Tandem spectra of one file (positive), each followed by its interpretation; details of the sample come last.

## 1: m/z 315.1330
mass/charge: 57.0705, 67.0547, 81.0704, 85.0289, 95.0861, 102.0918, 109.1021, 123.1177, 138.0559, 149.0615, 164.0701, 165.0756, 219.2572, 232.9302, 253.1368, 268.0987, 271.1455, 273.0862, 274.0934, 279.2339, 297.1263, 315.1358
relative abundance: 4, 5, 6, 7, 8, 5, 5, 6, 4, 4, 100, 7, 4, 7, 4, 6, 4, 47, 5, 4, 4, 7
assignment: C4H9+, C5H7+, C6H9+, C4H5O2+, C7H11+, C5H12NO+, C8H13+, C9H15+, C7H8NO2+, -, C9H10NO2+, -, -, -, -, -, C16H19N2O2+, C14H13N2O4+, -, -, -, precursor
Call: Tentative composition C17H19N2O4+. A better scan would help confirm this. RT = 4.2 min

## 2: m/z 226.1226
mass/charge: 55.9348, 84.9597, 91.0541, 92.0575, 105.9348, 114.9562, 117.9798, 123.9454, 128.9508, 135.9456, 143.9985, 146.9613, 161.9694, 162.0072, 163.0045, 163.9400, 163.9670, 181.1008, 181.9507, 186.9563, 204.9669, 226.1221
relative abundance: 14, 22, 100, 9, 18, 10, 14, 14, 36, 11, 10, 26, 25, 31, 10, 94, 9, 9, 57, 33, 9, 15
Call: Tentative composition C15H16NO+. Much of the strong signal is not assigned to this ion. RT = 4.3 min

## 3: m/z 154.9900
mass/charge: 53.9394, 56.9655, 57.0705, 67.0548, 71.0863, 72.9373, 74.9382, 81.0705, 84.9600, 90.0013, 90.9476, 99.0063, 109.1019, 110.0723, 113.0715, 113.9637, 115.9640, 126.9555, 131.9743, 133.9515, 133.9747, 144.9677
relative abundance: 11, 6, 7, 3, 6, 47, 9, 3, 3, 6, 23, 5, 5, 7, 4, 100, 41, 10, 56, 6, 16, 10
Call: Reads as inorganic or metal-containing ion. RT = 4.2 min

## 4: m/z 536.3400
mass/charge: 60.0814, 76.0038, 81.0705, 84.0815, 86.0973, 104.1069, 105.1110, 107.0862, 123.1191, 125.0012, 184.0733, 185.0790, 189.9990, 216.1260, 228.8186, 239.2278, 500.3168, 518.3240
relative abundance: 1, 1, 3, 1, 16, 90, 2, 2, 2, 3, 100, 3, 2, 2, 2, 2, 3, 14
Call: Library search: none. Formula: undetermined. Small ions: 104.1069 C5H14NO+, 86.0973 C5H12N+. Possible markers: 104.1069 (choline). RT = 4.3 min

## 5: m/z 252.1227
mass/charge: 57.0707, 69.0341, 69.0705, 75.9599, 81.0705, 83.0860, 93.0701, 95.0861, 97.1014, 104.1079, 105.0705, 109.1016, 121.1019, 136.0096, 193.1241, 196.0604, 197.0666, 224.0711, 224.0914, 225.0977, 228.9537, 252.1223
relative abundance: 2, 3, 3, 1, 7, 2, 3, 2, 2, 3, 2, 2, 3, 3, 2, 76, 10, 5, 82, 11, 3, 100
assignment: -, -, -, -, C6H9+, -, -, -, -, -, -, -, -, -, -, C9H10NO4+, -, -, C11H14NO4+, -, -, precursor
Call: [M+H]+ of C13H17NO4, probably CCOC(=O)c1cc(C(=O)OCC)c(C)nc1C. Likely class: Pyridines and derivatives. RT = 4.3 min.
Structure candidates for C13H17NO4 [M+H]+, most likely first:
  CCOC(=O)c1cc(C(=O)OCC)c(C)nc1C, p=0.71
  diethyl 2-ethylpyridine-3,5-dicarboxylate, CCOC(=O)c1cnc(CC)c(C(=O)OCC)c1, p=0.08
  not listed, p=0.21

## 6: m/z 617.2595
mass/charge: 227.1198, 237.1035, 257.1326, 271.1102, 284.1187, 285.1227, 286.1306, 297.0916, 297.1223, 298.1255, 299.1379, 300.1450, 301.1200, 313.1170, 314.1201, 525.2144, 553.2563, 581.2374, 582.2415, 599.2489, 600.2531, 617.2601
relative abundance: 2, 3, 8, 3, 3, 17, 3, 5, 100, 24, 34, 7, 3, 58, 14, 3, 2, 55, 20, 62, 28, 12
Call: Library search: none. Formula: undetermined. Precursor loses H2O to 599.2489, 2 H2O to 581.2374. RT = 4.2 min

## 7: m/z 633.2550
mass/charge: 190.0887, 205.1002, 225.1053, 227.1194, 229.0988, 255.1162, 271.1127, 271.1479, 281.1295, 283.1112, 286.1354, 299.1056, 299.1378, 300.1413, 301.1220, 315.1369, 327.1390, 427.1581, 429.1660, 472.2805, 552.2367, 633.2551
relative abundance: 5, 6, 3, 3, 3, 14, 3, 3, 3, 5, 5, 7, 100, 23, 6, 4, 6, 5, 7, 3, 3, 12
assignment: -, C16H13+, -, -, -, C20H15+, -, -, -, C21H15O+, -, C21H15O2+, C17H19N2O3+, -, -, -, -, -, C22H25N2O7+, -, -, precursor
Call: Tentative composition C33H37N4O9+. RT = 4.4 min

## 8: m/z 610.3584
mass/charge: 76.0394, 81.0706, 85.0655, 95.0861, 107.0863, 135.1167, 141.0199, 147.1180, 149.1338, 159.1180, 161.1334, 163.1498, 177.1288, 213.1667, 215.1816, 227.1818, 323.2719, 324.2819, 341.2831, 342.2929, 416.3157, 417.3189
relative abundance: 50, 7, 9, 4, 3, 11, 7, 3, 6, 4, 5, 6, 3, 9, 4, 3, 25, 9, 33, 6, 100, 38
assignment: C2H6NO2+, C6H9+, C5H9O+, -, -, C10H15+, -, -, -, -, C12H17+, -, -, -, -, -, C24H35+, -, C24H37O+, -, C26H42NO3+, -
Call: Tentatively CC(CCC(=O)NCC(=O)O)C1CCC2C3CCC4CC(OC5OC(C(=O)O)C(O)C(O)C5O)CCC4(C)C3CCC12C or a related isomer (C32H51NO10, [M+H]+). Likely class: Steroids and steroid derivatives. RT = 4.3 min.
Structure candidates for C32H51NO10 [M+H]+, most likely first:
  CC(CCC(=O)NCC(=O)O)C1CCC2C3CCC4CC(OC5OC(C(=O)O)C(O)C(O)C5O)CCC4(C)C3CCC12C, p=0.33
  CC(CCC(=O)NCC(=O)O)C1CCC2C3CCC4CC(OC(=O)C(O)C(O)C(O)C(O)C=O)CCC4(C)C3CCC12C (in silico), p=0.04
  not listed, p=0.63

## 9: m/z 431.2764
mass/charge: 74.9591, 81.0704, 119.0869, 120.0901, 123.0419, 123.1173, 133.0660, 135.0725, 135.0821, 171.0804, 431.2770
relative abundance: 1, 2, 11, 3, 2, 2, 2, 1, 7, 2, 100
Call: Ion formula C24H40NaO5+; adduct and structure open. This ion alone may not settle the call. RT = 4.3 min

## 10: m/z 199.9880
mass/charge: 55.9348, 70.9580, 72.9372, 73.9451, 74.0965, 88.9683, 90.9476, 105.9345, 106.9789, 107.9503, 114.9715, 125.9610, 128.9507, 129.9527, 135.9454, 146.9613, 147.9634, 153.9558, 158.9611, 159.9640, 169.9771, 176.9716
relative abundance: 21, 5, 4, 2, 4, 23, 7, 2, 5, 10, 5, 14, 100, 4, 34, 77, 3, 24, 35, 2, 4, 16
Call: Reads as inorganic or metal-containing ion. RT = 4.4 min

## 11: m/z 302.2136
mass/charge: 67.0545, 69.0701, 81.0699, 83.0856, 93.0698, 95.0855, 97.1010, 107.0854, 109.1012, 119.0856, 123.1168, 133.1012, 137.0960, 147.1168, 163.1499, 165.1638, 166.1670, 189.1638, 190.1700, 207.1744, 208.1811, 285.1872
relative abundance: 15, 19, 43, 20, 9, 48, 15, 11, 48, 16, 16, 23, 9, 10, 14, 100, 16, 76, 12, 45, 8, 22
assignment: C5H7+, C5H9+, C6H9+, C6H11+, C7H9+, C7H11+, C7H13+, C8H11+, C8H13+, C9H11+, C9H15+, C10H13+, C9H13O+, C11H15+, -, C12H21+, -, C14H21+, -, C14H23O+, -, C16H29O2S+
Call: Tentative composition C16H32NO2S+. RT = 4.3 min

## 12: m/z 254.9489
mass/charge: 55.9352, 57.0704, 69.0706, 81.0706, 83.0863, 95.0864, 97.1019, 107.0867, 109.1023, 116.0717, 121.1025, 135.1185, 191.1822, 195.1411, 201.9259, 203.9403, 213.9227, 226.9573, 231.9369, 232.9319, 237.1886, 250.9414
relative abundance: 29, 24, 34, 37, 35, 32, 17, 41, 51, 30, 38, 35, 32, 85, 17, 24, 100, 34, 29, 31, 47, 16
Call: Reads as inorganic or metal-containing ion. A better scan would help confirm this. RT = 4.4 min

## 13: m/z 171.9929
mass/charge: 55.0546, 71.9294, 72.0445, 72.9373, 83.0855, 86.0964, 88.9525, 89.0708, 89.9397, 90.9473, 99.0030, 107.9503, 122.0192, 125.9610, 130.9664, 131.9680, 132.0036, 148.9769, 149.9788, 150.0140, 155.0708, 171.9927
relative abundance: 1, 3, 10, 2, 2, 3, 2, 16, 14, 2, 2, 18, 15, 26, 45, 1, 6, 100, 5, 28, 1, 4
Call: Reads as inorganic or metal-containing ion. RT = 4.4 min

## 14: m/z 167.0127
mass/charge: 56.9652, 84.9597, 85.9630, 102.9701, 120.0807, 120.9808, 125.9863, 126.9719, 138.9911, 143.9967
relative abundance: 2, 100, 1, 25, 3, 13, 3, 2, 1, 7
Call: Reads as inorganic or metal-containing ion. RT = 4.4 min

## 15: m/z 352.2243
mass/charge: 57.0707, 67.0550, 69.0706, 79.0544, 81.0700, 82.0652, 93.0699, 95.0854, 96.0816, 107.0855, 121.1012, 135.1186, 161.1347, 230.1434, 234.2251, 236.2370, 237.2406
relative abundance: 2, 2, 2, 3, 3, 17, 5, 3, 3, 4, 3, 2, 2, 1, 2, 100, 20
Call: Ion formula C16H35NO5P+; adduct and structure open. Much of the strong signal is not assigned to this ion. RT = 4.3 min

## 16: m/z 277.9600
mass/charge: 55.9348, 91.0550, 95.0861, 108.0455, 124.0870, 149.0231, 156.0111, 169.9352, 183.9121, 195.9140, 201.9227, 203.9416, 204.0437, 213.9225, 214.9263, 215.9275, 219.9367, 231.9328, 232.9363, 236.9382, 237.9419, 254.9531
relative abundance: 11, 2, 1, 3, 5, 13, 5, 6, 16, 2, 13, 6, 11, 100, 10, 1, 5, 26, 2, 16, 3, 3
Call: Reads as inorganic or metal-containing ion. RT = 4.4 min

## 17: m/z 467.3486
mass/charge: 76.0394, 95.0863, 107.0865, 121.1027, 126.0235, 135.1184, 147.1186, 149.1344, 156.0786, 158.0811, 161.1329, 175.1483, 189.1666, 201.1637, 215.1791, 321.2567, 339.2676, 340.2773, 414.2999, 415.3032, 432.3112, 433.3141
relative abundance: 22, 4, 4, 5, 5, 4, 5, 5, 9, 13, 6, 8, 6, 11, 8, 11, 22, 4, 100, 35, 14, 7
assignment: C2H6NO2+, C7H11+, C8H11+, -, -, -, -, -, -, C7H12NO3+, C12H17+, C13H19+, -, C15H21+, C16H23+, C24H33+, C24H35O+, -, C26H40NO3+, -, C26H42NO4+, -
Call: Likely Glycoursodeoxycholic acid, CC(CCC(=O)NCC(=O)O)C1CCC2C3C(O)CC4CC(O)CCC4(C)C3CCC12C or a close isomer (C26H43NO5, [M+NH4]+). RT = 4.4 min

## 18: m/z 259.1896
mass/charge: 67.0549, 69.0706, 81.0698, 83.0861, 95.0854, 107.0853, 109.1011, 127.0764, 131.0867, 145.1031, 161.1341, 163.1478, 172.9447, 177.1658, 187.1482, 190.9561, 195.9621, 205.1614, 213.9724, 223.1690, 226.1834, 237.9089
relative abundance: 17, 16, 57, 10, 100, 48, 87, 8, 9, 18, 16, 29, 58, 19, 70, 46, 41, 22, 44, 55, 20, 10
assignment: C5H7+, C5H9+, C6H9+, C6H11+, C7H11+, C8H11+, C8H13+, C7H11O2+, -, -, -, C12H19+, -, -, C14H19+, -, -, -, -, C14H23O2+, -, -
Call: C14H27O4+; most likely C14H26O4 as [M+H]+. No structure assigned. RT = 4.4 min

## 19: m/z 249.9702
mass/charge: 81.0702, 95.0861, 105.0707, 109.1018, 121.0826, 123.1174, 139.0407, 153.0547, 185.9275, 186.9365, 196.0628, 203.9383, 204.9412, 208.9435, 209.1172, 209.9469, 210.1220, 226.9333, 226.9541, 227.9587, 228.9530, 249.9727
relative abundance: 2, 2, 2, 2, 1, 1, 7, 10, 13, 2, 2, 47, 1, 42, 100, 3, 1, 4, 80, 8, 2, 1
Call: Reads as inorganic or metal-containing ion. RT = 4.4 min

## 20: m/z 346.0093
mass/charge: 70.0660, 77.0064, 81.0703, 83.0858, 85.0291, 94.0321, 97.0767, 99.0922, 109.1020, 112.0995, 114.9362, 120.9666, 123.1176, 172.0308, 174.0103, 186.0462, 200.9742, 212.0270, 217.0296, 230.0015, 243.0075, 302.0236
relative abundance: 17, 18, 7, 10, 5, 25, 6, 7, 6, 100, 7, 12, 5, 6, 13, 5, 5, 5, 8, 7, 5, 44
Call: Reads as iron adduct ion (FeC10H14N2O8+). A better scan would help confirm this. RT = 4.3 min

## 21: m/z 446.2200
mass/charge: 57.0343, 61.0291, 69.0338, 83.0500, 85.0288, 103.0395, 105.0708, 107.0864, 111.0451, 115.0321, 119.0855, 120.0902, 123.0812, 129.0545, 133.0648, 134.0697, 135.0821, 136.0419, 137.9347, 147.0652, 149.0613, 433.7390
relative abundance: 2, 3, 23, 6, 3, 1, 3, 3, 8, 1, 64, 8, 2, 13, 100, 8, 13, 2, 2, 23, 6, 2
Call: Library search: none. Formula: undetermined. Small ions: 119.0855 C9H11+, 111.0451 C6H7O2+, 83.0500 C5H7O+. RT = 4.3 min

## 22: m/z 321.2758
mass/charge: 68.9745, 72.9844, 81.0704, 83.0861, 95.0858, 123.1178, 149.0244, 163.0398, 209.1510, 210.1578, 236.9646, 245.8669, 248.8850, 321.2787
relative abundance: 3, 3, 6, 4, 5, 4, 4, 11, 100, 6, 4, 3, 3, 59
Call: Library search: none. Formula: undetermined. Small ions: 95.0858 C7H11+, 81.0704 C6H9+. RT = 4.3 min

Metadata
Source: Homo sapiens
Instrument: Q Exactive
Study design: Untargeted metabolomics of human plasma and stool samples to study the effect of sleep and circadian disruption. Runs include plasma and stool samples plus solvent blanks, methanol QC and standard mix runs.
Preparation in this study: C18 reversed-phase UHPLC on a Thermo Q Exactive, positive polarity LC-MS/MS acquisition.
Material: blood plasma
Method: C18 RP-UHPLC, positive mode, Q Exactive
Project: ONR HumanStudy
